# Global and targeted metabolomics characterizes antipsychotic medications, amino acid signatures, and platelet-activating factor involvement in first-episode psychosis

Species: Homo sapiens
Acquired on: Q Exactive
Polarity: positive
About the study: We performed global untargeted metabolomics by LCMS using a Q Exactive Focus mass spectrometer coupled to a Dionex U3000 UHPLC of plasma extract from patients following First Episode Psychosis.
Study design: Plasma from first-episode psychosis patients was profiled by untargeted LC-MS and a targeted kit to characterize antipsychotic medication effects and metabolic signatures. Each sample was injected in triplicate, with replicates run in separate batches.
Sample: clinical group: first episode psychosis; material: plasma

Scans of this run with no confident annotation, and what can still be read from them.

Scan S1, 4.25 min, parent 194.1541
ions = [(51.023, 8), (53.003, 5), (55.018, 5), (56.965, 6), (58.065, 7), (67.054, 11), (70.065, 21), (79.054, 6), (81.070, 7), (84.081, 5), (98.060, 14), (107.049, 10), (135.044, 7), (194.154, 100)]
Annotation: Ion formula probably C12H20NO+. Confidence 0.75.
Assigned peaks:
  194.154 C12H20NO+ precursor
  107.049 C7H7O+ (loss of C5H13N)
  98.060 C5H8NO+ (loss of C7H12)
  84.081 C5H10N+ (loss of C7H10O)
  81.070 C6H9+ (loss of C6H11NO)
  79.054 C6H7+ (loss of C6H13NO)
  70.065 C4H8N+ (loss of C8H12O)
  67.054 C5H7+ (loss of C7H13NO)
  58.065 C3H8N+ (loss of C9H12O)
  55.018 C3H3O+ (loss of C9H17N)
  53.003 C3HO+ (loss of C9H19N)
  51.023 C4H3+ (loss of C8H17NO)

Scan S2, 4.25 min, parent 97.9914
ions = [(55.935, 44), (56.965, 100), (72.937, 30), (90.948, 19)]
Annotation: Likely inorganic or metal-containing ion. Confidence 0.80.

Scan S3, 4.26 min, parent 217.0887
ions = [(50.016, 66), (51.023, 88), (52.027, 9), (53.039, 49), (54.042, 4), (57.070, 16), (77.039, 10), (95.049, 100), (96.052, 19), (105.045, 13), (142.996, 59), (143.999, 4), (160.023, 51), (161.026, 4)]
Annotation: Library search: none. Ranked ion formulas (unconfirmed): C10H17O3S+ 0.33. Fragments with one fitting formula: 95.049 C6H7O+, 57.070 C4H9+, 53.039 C4H5+, 51.023 C4H3+.

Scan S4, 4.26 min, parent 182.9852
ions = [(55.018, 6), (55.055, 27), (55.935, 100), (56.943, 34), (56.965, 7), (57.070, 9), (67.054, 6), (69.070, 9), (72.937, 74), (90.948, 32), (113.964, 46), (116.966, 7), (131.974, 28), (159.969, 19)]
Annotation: Likely inorganic or metal-containing ion. Confidence 0.80.

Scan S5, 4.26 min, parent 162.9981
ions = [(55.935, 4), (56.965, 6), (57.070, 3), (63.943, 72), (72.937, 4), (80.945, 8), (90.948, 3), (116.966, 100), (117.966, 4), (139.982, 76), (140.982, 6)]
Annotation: Likely inorganic or metal-containing ion. Confidence 0.80.

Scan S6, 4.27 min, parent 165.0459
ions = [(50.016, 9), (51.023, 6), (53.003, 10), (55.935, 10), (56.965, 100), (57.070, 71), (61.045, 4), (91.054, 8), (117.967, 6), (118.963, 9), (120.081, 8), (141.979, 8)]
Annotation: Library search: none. No confident formula. Fragments with one fitting formula: 91.054 C7H7+, 51.023 C4H3+.

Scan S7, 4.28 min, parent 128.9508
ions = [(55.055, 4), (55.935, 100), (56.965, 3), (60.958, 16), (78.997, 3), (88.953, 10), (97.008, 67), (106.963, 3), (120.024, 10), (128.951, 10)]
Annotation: Reads as iron adduct ion (FeC2H3NO2+). Confidence 0.97.

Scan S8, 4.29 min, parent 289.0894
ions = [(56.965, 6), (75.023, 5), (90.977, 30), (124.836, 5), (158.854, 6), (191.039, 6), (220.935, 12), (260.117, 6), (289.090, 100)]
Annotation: Ion formula probably C10H18NaO8+. The call may need more than this one scan.

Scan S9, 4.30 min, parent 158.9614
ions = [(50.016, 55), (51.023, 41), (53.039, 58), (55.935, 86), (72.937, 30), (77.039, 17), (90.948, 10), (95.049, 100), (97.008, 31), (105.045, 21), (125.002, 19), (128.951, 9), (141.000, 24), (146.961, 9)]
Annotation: Reads as iron adduct ion (FeC3H5NO3+). Confidence 0.97.

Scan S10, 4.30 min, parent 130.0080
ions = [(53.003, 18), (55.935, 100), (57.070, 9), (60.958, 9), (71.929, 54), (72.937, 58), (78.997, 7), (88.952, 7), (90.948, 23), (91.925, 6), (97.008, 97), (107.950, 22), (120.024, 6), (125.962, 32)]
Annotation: Likely inorganic or metal-containing ion. Confidence 0.80.

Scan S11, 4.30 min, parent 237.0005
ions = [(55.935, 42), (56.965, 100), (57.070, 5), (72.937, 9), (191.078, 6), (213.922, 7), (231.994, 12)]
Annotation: Likely inorganic or metal-containing ion. Confidence 0.80.

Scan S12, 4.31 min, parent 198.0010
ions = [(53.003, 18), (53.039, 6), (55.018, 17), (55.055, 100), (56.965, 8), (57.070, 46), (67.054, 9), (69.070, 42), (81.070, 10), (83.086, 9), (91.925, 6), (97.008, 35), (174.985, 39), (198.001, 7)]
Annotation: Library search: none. No confident formula.

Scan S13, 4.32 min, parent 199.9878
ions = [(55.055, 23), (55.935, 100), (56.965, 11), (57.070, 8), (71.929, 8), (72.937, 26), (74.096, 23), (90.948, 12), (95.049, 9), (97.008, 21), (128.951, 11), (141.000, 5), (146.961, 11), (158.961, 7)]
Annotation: Reads as iron adduct ion (FeC5H8N2O3+). Confidence 0.50.

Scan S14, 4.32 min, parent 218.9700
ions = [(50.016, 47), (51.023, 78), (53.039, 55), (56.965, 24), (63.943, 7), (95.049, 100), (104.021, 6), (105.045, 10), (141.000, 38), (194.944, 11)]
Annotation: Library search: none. Ranked ion formulas (unconfirmed): C8H8ClOS2+ 0.46. Fragments with one fitting formula: 51.023 C4H3+.

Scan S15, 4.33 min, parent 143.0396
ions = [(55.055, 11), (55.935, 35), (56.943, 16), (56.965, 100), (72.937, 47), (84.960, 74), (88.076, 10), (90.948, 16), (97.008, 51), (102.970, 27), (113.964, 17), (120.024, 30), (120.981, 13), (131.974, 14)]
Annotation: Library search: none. No confident formula.

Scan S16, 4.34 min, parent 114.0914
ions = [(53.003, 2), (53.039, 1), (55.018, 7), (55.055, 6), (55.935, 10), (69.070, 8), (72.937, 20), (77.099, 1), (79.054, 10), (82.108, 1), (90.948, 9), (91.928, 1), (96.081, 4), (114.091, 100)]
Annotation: Ion formula C6H12NO+; adduct and structure open.

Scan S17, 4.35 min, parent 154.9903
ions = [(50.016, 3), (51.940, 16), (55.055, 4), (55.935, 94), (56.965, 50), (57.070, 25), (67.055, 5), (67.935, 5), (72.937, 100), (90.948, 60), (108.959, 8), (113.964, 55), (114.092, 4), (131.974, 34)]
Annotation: Likely inorganic or metal-containing ion. Confidence 0.80.

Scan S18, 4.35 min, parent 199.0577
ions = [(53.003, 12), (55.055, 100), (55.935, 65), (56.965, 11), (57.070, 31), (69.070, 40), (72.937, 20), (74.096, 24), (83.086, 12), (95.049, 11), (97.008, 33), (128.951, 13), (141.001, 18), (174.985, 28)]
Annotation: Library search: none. No confident formula. Fragments with one fitting formula: 69.070 C5H9+, 57.070 C4H9+, 55.055 C4H7+.

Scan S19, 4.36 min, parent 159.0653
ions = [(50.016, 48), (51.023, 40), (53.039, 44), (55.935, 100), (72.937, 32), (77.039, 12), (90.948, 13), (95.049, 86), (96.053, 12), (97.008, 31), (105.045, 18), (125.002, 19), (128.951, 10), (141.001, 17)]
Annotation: C7H11O4+; most likely C7H10O4 as [M+H]+. No structure assigned. Some main peaks are unassigned, so the spectrum may be mixed.

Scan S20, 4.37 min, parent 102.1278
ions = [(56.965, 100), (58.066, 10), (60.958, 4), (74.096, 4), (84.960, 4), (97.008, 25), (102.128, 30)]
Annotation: Ion formula probably C6H16N+. Some main peaks are unassigned, so the spectrum may be mixed.

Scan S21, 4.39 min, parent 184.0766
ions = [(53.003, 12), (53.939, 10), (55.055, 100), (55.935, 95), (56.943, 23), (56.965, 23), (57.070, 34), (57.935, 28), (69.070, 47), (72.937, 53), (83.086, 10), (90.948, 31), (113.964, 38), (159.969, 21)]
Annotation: Ion formula probably C12H10NO+. Another ion of the same compound would help confirm this.

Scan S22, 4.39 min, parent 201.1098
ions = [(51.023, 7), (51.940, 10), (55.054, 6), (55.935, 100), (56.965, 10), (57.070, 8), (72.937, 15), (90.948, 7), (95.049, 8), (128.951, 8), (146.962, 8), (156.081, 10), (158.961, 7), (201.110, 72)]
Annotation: Likely inorganic or metal-containing ion. Confidence 0.80.

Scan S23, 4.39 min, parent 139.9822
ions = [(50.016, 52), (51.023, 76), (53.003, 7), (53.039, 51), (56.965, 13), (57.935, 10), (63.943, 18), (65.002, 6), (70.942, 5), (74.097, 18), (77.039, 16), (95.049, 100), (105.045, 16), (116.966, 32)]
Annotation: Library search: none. No confident formula.

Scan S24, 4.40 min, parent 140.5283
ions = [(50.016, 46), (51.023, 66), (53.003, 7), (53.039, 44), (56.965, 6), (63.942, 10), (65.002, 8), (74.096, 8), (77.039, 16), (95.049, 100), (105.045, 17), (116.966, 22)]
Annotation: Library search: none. No confident formula.

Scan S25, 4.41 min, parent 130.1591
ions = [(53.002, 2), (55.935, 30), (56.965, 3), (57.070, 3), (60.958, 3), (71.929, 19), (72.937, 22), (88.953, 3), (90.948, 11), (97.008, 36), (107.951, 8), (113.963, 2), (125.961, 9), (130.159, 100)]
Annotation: Ion formula probably C8H20N+. The call may need more than this one scan. Some main peaks are unassigned, so the spectrum may be mixed.

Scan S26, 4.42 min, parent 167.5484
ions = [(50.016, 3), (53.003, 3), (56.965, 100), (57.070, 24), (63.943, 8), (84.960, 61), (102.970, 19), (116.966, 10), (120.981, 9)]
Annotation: Likely inorganic or metal-containing ion. Confidence 0.80.

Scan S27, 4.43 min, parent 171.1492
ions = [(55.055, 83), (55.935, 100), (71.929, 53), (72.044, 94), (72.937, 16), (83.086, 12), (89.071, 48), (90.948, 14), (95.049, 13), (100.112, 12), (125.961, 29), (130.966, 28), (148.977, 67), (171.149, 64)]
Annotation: C9H19N2O+; most likely C9H18N2O as [M+H]+. No structure assigned. Some main peaks are unassigned, so the spectrum may be mixed.

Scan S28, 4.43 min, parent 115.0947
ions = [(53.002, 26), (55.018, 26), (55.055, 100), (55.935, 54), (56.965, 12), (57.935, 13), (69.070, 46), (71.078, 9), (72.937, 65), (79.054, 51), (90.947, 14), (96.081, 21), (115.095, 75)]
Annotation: Tentatively Caprolactam, OC1=NCCCCC1 (C6H11NO, [M+H]+). What was isolated is the M+1 isotope of that ion. Confidence 0.67.

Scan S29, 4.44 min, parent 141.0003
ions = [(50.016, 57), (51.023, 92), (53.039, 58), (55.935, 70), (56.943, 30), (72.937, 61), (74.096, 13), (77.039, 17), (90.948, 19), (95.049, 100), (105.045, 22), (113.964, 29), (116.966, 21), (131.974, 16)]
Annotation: Ion formula C6H5O2S+; adduct and structure open. Some main peaks are unassigned, so the spectrum may be mixed.
